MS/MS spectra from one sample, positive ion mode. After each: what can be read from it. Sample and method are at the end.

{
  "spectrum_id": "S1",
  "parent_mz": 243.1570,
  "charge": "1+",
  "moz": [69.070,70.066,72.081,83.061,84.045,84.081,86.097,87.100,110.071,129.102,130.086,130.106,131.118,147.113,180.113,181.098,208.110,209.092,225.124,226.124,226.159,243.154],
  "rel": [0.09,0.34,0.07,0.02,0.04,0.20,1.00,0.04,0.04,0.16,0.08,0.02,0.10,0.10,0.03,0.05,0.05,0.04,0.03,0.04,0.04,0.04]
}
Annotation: Fragments with one fitting formula: 86.097 C5H12N+, 84.081 C5H10N+, 72.081 C4H10N+, 70.066 C4H8N+. tR 38 s.

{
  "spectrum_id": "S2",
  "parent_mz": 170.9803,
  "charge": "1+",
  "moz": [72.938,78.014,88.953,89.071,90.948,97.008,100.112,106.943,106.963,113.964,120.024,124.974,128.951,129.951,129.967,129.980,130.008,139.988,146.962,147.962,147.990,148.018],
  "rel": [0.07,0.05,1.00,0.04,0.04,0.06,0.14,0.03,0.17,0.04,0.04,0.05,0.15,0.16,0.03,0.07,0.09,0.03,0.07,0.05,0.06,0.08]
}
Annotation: Likely inorganic or metal-containing ion. tR 847 s.

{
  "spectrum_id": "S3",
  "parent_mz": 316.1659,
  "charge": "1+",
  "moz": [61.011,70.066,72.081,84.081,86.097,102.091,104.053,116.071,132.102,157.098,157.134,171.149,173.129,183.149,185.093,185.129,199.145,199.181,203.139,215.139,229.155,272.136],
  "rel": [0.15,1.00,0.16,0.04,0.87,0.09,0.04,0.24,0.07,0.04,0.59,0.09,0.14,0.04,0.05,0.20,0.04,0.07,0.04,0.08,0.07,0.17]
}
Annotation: Best ion formula, uncertain: C17H22N3O3+. tR 39 s.
Assigned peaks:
70.066 C4H8N+
72.081 C4H10N+
86.097 C5H12N+
102.091 C5H12NO+
116.071 C5H10NO2+
132.102 C6H14NO2+
157.098 C7H13N2O2+
157.134 C8H17N2O+
173.129 C8H17N2O2+
185.093 C8H13N2O3+
185.129 C9H17N2O2+

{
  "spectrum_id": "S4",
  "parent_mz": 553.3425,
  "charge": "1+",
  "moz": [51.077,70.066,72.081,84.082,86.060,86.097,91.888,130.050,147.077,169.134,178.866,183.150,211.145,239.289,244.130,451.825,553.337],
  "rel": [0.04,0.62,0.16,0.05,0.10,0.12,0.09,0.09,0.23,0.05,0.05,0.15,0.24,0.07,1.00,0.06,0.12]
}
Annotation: Fragments with one fitting formula: 169.134 C9H17N2O+, 147.077 C5H11N2O3+, 130.050 C5H8NO3+, 86.097 C5H12N+, 86.060 C4H8NO+, 72.081 C4H10N+, 70.066 C4H8N+. Ranked ion formulas (unconfirmed): C28H49N4O5S+ (70% of fragment height). tR 226 s.

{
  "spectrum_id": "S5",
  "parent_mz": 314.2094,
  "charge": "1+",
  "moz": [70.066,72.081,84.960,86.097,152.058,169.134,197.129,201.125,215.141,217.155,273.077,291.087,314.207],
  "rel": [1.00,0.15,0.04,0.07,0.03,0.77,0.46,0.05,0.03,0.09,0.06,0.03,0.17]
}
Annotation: [M+H]+ of C15H27N3O4; probably Pro-Val-Val, CC(C)C(NC(=O)C(NC(=O)C1CCCN1)C(C)C)C(=O)O or a near isomer. tR 89 s.
Possible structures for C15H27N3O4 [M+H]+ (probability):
Pro-Val-Val, CC(C)C(NC(=O)C(NC(=O)C1CCCN1)C(C)C)C(=O)O (0.74)
not listed (0.26)
Assigned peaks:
70.066 C4H8N+
72.081 C4H10N+
86.097 C5H12N+
169.134 C9H17N2O+
197.129 C10H17N2O2+
217.155 C10H21N2O3+ (loss of C5H7NO)
314.207 C15H28N3O4+ precursor

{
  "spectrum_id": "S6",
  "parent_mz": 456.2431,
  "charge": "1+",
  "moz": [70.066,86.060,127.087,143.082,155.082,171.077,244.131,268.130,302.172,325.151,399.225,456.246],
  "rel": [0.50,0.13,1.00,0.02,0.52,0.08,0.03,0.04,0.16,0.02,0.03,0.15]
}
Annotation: Fragments with one fitting formula: 171.077 C7H11N2O3+, 155.082 C7H11N2O2+, 127.087 C6H11N2O+, 86.060 C4H8NO+, 70.066 C4H8N+. Ranked ion formulas (unconfirmed): C18H35N5NaO7+ (91% of fragment height). tR 160 s.

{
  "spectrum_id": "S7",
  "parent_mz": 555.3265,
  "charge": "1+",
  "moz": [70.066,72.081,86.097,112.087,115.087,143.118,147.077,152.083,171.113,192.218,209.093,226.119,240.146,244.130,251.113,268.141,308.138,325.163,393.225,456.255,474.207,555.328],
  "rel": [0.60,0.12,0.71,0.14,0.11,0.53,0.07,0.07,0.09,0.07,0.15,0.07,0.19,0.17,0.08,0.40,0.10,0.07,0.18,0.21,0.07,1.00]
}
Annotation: Fragments with one fitting formula: 147.077 C5H11N2O3+, 143.118 C7H15N2O+, 115.087 C5H11N2O+, 112.087 C5H10N3+, 86.097 C5H12N+, 72.081 C4H10N+, 70.066 C4H8N+. tR 216 s.

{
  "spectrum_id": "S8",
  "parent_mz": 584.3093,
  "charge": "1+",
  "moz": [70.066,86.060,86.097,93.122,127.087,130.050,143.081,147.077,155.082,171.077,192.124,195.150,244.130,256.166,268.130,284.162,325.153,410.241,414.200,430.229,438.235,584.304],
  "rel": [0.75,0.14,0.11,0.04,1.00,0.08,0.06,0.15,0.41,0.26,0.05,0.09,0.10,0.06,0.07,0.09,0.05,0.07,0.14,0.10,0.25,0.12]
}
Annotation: Fragments with one fitting formula: 171.077 C7H11N2O3+, 155.082 C7H11N2O2+, 147.077 C5H11N2O3+, 130.050 C5H8NO3+, 127.087 C6H11N2O+, 86.097 C5H12N+, 86.060 C4H8NO+, 70.066 C4H8N+. tR 101 s.

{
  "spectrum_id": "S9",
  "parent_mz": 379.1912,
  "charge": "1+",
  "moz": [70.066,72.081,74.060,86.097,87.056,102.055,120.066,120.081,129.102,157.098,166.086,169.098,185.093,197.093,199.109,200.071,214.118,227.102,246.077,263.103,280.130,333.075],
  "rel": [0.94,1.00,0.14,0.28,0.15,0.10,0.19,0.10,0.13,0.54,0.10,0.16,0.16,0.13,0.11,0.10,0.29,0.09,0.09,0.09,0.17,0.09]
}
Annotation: Fragments with one fitting formula: 169.098 C8H13N2O2+, 157.098 C7H13N2O2+, 129.102 C6H13N2O+, 120.081 C8H10N+, 120.066 C4H10NO3+, 102.055 C4H8NO2+, 87.056 C3H7N2O+, 86.097 C5H12N+, 74.060 C3H8NO+, 72.081 C4H10N+, 70.066 C4H8N+. tR 205 s.

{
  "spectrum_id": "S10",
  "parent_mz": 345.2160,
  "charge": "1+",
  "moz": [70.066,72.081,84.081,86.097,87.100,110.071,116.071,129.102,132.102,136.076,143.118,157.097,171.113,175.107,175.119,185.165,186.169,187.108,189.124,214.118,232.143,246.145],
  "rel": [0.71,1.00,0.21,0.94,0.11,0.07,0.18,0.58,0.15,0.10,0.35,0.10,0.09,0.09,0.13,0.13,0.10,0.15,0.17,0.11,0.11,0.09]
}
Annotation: Fragments with one fitting formula: 171.113 C8H15N2O2+, 157.097 C7H13N2O2+, 143.118 C7H15N2O+, 136.076 C8H10NO+, 132.102 C6H14NO2+, 129.102 C6H13N2O+, 116.071 C5H10NO2+, 110.071 C5H8N3+, 86.097 C5H12N+, 84.081 C5H10N+, 72.081 C4H10N+, 70.066 C4H8N+. tR 39 s.

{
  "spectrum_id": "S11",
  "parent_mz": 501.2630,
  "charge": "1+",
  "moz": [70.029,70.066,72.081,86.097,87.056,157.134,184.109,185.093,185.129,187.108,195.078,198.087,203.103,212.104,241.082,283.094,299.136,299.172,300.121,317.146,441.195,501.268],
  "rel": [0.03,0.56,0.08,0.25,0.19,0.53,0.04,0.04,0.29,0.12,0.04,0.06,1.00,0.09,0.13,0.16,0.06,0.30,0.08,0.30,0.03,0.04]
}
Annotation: Fragments with one fitting formula: 157.134 C8H17N2O+, 87.056 C3H7N2O+, 86.097 C5H12N+, 72.081 C4H10N+, 70.066 C4H8N+. tR 69 s.

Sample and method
Source: Clostridium sp
MS platform: Q Exactive
Time: 48 h
Extract: methanol-water (1:1)
Method: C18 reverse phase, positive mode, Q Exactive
Setting: anaerobic culture
Medium: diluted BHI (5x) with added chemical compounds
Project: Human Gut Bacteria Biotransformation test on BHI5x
